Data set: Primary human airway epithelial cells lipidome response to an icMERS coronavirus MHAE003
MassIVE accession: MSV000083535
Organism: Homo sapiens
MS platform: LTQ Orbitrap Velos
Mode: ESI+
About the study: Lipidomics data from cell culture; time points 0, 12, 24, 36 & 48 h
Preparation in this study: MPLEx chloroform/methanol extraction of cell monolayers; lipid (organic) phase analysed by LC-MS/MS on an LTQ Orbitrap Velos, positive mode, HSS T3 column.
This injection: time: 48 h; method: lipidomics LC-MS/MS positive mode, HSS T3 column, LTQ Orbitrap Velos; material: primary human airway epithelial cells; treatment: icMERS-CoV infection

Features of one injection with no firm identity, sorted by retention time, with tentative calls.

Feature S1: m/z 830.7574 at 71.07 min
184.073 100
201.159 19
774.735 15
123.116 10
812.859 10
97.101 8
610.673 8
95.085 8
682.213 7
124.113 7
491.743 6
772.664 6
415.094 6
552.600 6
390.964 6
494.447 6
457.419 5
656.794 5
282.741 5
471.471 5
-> Fragments with one fitting formula: 124.113 C8H14N+, 123.116 C9H15+, 97.101 C7H13+, 95.085 C7H11+.

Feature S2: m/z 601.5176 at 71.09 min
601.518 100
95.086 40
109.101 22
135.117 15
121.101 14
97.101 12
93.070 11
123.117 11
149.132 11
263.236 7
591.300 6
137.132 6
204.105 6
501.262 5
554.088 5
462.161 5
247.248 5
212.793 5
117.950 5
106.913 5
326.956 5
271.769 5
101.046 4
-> Ion formula probably C39H69O4+.
Fragment ions: 93.070 C7H9+ | 95.086 C7H11+ | 97.101 C7H13+ | 109.101 C8H13+ | 121.101 C9H13+ | 123.117 C9H15+ | 135.117 C10H15+ | 137.132 C10H17+ | 149.132 C11H17+ | 263.236 C18H31O+ | 601.518 precursor

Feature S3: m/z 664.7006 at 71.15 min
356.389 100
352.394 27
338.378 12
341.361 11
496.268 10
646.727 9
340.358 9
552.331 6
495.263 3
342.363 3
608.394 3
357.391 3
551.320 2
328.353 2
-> Reads as inorganic or metal-containing ion. This scan alone may not settle the call.

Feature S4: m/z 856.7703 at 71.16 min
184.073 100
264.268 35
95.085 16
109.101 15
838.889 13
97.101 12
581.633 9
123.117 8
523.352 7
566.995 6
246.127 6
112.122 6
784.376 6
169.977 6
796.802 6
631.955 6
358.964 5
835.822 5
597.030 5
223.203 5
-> Fragments with one fitting formula: 123.117 C9H15+, 109.101 C8H13+, 97.101 C7H13+, 95.085 C7H11+.

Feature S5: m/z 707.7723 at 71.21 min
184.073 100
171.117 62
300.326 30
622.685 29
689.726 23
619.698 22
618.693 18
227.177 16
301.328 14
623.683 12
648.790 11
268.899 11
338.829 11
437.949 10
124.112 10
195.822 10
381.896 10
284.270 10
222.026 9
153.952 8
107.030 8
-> Fragments with one fitting formula: 171.117 C13H15+, 124.112 C8H14N+.

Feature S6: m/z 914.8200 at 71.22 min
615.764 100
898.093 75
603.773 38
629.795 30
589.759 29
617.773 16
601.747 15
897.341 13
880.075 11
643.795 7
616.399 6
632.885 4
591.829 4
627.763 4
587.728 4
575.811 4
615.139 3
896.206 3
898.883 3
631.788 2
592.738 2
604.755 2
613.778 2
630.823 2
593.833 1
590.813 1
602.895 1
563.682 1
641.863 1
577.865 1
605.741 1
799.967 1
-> Ion formula probably C58H108NO6+. This scan alone may not settle the call.

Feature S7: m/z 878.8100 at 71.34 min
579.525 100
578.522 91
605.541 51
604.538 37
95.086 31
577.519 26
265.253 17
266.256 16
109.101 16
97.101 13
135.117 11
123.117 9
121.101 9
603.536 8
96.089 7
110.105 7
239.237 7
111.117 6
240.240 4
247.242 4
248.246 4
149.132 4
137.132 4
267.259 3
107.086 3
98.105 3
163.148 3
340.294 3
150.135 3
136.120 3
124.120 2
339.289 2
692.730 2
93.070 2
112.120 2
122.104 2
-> Ion formula probably C55H106NO6+. What was isolated is the M+2 isotope of that ion.

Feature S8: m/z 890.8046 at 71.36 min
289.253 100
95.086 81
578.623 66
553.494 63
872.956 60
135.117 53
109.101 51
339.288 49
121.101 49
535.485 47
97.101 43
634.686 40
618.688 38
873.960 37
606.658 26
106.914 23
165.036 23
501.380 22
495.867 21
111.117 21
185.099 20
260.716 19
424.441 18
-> Ion formula probably C56H106NO6+. What was isolated is the M+2 isotope of that ion.

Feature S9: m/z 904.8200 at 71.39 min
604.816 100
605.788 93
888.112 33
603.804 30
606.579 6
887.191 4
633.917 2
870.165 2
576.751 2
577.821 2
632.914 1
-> Ion formula probably C57H108NO6+. What was isolated is the M+2 isotope of that ion.

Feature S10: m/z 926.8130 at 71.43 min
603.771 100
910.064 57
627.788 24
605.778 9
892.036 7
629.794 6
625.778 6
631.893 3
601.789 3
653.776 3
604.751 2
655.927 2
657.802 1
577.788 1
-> Ion formula probably C59H108NO6+. This scan alone may not settle the call.

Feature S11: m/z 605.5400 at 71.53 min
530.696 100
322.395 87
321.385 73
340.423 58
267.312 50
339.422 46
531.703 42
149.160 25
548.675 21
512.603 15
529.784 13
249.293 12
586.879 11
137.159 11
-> Ion formula probably C39H71O4+. What was isolated is the M+2 isotope of that ion.

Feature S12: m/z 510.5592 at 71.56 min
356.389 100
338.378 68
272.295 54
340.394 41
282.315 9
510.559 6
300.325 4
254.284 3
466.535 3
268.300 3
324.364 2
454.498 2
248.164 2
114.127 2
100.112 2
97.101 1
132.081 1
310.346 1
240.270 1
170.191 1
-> Likely formula C34H72NO ([M]+, ion C34H72NO+).
Ranked candidates for C34H72NO [M]+: CCCCCCCCCCCCCCCCC[N+](CCO)(CCCC)CCCCCCCCCCC (in silico): 0.14 | none of these: 0.86
Fragment ions: 272.295 C17H38NO+ | 282.315 C19H40N+ | 338.378 C23H48N+ | 340.394 C23H50N+ | 356.389 C23H50NO+ | 510.559 precursor

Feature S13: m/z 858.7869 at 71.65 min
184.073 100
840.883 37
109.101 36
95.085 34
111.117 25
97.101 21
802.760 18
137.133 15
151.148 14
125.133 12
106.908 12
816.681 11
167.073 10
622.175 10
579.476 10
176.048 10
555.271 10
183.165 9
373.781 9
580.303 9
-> Fragments with one fitting formula: 151.148 C11H19+, 137.133 C10H17+, 125.133 C9H17+, 111.117 C8H15+, 109.101 C8H13+, 97.101 C7H13+, 95.085 C7H11+.

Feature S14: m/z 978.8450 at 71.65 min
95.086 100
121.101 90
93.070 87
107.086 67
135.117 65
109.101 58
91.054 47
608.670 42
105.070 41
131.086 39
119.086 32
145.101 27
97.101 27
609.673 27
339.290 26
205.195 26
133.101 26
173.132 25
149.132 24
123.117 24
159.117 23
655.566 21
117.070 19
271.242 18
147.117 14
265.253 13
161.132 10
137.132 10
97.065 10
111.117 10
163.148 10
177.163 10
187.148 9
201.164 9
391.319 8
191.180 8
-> Ion formula probably C61H113NNaO6+. Another ion of the same compound would help confirm this.
Fragment ions: 91.054 C7H7+ | 93.070 C7H9+ | 95.086 C7H11+ | 97.065 C6H9O+ | 97.101 C7H13+ | 105.070 C8H9+ | 107.086 C8H11+ | 109.101 C8H13+ | 111.117 C8H15+ | 117.070 C9H9+ | 119.086 C9H11+ | 121.101 C9H13+ | 123.117 C9H15+ | 131.086 C10H11+ | 133.101 C10H13+ | 135.117 C10H15+ | 137.132 C10H17+ | 145.101 C11H13+ | 147.117 C11H15+ | 149.132 C11H17+ | 159.117 C12H15+ | 161.132 C12H17+ | 163.148 C12H19+ | 173.132 C13H17+ | 177.163 C13H21+ | 187.148 C14H19+ | 191.180 C14H23+ | 201.164 C15H21+ | 205.195 C15H25+ | 265.253 C18H33O+ | 271.242 C20H31+ | 339.290 C21H39O3+ | 608.670 C41H86NO+

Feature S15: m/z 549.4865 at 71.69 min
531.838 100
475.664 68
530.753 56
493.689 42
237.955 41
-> The ion is C35H65O4+. This scan alone may not settle the call.

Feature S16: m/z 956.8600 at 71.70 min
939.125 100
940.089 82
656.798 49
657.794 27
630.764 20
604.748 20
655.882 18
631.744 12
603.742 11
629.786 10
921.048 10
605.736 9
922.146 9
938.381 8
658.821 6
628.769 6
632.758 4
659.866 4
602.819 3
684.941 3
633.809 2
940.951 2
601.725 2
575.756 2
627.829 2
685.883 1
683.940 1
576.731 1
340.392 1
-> Ion formula probably C61H114NO6+. Some main peaks are unassigned, so the spectrum may be mixed.
